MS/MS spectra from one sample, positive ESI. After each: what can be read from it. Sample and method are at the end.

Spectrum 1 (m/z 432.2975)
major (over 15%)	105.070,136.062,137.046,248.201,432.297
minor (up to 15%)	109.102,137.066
C23H38N5O3+; most likely C23H37N5O3 as [M+H]+. No structure assigned. (p = 0.89). Retention 262 s.
Peak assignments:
- 432.297 precursor
- 248.201 C16H26NO+
- 137.046 C5H5N4O+
- 136.062 C5H6N5+
- 109.102 C8H13+
- 105.070 C8H9+
Possible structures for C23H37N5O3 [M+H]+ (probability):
- 0.06 10-(6-aminopurin-9-yl)-8-oxooctadecanoic acid, CCCCCCCCC(CC(=O)CCCCCCC(=O)O)n1cnc2c(N)ncnc21
- 0.06 O=C(O)CCCCCCCCCCCCCCCCC(=O)Nc1ncnc2nc[nH]c12 (in silico)
- 0.03 9-(6-aminopurin-9-yl)-8-oxooctadecanoic acid, CCCCCCCCCC(C(=O)CCCCCCC(=O)O)n1cnc2c(N)ncnc21
- 0.85 something else

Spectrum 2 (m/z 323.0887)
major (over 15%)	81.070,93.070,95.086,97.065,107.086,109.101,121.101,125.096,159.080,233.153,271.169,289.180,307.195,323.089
The ion is C17H16NaO5+. Another ion of the same compound would help confirm this. Retention 255 s.

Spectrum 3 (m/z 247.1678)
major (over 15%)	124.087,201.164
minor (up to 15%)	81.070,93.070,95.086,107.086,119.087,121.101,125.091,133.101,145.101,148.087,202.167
The ion is C16H23O2+. Retention 252 s.

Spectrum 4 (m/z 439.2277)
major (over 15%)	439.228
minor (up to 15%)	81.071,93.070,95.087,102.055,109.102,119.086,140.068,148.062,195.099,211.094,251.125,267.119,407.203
Precursor loses CH4O to 407.203. By mass alone: 148.062 C6H6N5+, 119.086 C9H11+, 109.102 C8H13+, 102.055 C4H8NO2+, 93.070 C7H9+, 81.071 C6H9+. No formula scored well. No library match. Retention 255 s.

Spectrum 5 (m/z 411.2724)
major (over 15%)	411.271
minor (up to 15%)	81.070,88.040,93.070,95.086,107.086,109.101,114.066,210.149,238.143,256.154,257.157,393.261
By mass alone: 114.066 C4H8N3O+, 109.101 C8H13+, 107.086 C8H11+, 95.086 C7H11+, 93.070 C7H9+, 88.040 C3H6NO2+, 81.070 C6H9+. No formula scored well. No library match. Retention 253 s.

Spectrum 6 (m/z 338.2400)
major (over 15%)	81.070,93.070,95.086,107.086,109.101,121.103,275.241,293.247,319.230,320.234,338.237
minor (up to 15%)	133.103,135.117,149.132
By mass alone: 109.101 C8H13+, 107.086 C8H11+, 95.086 C7H11+, 93.070 C7H9+, 81.070 C6H9+. No formula scored well. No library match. Retention 262 s.

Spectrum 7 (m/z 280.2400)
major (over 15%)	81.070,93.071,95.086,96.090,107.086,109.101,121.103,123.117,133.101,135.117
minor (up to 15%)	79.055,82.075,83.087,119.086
By mass alone: 123.117 C9H15+, 119.086 C9H11+, 109.101 C8H13+, 107.086 C8H11+, 95.086 C7H11+, 81.070 C6H9+, 79.055 C6H7+. No formula scored well. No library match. Retention 258 s.

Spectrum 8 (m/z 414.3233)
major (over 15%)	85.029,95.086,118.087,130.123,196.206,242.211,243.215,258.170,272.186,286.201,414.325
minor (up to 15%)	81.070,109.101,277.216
By mass alone: 130.123 C7H16NO+, 118.087 C5H12NO2+, 109.101 C8H13+, 95.086 C7H11+, 85.029 C4H5O2+, 81.070 C6H9+. No formula scored well. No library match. Retention 252 s.

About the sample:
Species named by the depositors: Homo sapiens
Instrument: Q Exactive
Preparation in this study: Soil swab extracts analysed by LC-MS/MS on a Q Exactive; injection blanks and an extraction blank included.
This injection: material: soil beneath corpse left hip; setting: pine forest; health: post rupture; time: 16 days since placement; treatment: corpse decomposition
Dataset: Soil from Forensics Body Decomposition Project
